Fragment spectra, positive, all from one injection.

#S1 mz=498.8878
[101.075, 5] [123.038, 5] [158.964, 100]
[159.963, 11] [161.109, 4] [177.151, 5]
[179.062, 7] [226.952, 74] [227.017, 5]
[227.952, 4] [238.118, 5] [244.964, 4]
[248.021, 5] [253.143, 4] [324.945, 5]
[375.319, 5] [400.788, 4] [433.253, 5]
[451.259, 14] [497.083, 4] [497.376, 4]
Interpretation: Likely inorganic or metal-containing ion. Confidence 0.80. Observed at 850 s.

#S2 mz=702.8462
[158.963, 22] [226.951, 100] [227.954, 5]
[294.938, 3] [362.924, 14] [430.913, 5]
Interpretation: Reads as salt cluster ion (C7H9N2O21Na9K+). Confidence 0.57. Observed at 853 s.

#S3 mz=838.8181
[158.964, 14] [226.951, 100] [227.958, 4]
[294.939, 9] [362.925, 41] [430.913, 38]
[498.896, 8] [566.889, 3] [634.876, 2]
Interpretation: Reads as salt cluster ion (C9H8O17F12P2Na7+). Confidence 0.76. Observed at 854 s.

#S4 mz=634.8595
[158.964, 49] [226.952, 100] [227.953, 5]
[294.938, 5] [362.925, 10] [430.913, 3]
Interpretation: Likely inorganic or metal-containing ion. Confidence 0.80. Observed at 854 s.

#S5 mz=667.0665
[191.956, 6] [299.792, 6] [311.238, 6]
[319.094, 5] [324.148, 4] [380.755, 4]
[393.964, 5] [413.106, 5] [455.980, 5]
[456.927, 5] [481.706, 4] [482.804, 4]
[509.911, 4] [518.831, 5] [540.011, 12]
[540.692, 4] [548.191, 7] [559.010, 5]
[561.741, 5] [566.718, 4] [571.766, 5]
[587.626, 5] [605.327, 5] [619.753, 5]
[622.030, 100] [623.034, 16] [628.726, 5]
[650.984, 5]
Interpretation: Ranked ion formulas (unconfirmed): C23H23O23+ (59% of fragment height). Observed at 903 s.

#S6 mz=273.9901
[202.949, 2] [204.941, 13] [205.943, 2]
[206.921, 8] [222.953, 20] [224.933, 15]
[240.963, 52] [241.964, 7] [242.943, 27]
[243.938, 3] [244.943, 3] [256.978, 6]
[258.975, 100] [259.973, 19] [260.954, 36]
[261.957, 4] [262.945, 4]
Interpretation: Likely inorganic or metal-containing ion. Confidence 0.80. Observed at 1079 s.

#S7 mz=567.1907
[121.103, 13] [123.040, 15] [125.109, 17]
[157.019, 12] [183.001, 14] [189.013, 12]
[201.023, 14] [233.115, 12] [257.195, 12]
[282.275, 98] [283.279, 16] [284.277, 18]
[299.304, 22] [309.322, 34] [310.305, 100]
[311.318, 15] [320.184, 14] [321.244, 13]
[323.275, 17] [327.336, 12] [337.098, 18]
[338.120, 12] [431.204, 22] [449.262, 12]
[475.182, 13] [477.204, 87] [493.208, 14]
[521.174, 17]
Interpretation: By mass alone: 125.109 C7H13N2+, 121.103 C9H13+. Observed at 1138 s.

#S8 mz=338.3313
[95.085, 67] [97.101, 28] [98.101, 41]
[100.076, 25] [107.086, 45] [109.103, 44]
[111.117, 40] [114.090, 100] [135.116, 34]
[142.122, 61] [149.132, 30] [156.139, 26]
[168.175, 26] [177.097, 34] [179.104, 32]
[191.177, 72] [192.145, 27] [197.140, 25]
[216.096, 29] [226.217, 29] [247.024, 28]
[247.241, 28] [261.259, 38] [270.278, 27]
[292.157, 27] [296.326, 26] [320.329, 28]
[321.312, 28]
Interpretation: By mass alone: 111.117 C8H15+, 107.086 C8H11+, 97.101 C7H13+. Observed at 1169 s.

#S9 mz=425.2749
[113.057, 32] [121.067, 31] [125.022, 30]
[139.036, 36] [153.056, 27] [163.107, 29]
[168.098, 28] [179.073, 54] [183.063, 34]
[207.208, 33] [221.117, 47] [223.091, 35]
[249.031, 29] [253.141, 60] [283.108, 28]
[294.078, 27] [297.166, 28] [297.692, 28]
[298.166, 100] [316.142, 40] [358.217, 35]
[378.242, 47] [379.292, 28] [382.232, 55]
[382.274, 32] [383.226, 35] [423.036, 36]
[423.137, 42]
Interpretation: Losses from the precursor: C3H6 to 383.226. Observed at 1199 s.

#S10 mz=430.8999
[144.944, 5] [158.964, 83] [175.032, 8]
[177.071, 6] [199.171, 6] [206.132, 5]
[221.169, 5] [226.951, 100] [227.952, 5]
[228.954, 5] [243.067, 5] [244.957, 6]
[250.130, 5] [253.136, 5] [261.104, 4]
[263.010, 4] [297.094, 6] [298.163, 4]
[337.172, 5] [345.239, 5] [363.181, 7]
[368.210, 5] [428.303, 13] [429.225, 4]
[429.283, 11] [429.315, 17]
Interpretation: Likely inorganic or metal-containing ion. A better scan would help confirm this. Confidence 0.65. Observed at 1210 s.

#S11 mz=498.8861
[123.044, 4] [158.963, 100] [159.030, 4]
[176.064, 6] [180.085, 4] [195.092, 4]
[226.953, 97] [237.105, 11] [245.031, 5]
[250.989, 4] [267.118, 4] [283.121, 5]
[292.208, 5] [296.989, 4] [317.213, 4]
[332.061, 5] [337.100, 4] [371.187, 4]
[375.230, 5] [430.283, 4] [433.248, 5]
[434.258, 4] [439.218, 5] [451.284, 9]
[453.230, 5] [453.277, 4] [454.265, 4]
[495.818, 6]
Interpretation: Likely inorganic or metal-containing ion. A better scan would help confirm this. Confidence 0.64. Observed at 1211 s.

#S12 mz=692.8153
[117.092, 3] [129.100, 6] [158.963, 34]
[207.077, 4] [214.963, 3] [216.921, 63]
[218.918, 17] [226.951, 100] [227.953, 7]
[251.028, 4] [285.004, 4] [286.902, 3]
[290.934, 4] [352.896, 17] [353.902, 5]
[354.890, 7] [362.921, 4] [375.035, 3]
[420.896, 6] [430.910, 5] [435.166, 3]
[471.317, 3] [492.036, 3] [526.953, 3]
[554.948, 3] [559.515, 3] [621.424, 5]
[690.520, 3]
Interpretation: Likely inorganic or metal-containing ion. Confidence 0.80. Observed at 1215 s.

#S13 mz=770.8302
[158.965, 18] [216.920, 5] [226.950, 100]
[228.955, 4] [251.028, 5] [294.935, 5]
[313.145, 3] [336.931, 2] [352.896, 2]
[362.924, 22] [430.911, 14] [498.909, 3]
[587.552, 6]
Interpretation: Reads as salt cluster ion (C8H13O23S2Na10+). A better scan would help confirm this. Confidence 0.81. Observed at 1218 s.

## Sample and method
Study organism: Colostethus panamansis
Mass spectrometer: maXis
Setting: ventral skin
Extract: ethyl acetate
Medium: R2A broth
Project: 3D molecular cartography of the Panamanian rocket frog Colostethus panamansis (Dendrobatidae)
